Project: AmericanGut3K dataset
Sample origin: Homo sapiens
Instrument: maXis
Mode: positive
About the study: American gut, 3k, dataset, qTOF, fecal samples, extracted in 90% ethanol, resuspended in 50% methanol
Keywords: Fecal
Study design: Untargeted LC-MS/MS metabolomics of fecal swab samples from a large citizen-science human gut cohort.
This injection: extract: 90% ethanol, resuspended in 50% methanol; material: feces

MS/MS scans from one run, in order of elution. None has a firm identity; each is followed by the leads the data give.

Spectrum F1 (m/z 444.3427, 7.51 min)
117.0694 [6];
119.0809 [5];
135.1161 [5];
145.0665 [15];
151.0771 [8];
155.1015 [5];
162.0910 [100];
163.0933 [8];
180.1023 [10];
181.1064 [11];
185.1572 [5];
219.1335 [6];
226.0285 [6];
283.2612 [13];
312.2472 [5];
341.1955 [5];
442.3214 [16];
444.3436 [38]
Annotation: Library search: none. Candidate ion formulas, none certain: C23H46N3O5+ (56% of fragment height). Low-mass fragments fit 119.0809 C4H11N2O2+, 117.0694 C9H9+.

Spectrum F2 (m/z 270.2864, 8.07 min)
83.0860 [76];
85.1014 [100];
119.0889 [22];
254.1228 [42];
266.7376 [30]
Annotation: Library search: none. No formula scored well.

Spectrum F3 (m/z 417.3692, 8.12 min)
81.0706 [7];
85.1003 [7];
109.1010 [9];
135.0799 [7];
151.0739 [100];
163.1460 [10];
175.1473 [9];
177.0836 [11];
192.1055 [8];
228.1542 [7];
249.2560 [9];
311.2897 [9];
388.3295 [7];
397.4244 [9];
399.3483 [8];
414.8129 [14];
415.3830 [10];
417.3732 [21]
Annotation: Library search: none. No formula scored well. Low-mass fragments fit 109.1010 C8H13+, 85.1003 C6H13+, 81.0706 C6H9+.

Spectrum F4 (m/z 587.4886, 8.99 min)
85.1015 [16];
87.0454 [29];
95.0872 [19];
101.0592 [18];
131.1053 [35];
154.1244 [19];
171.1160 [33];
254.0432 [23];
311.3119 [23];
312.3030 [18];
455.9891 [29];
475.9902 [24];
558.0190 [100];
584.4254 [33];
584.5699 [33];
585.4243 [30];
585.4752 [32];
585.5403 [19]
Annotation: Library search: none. No formula scored well. Low-mass fragments fit 171.1160 C13H15+, 85.1015 C6H13+.

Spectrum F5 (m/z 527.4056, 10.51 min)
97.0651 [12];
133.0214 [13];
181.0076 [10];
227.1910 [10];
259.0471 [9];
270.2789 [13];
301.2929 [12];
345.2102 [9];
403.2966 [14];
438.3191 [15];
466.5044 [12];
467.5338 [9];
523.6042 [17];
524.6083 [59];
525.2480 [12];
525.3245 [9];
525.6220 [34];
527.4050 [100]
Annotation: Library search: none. No formula scored well. Low-mass fragments fit 97.0651 C6H9O+.
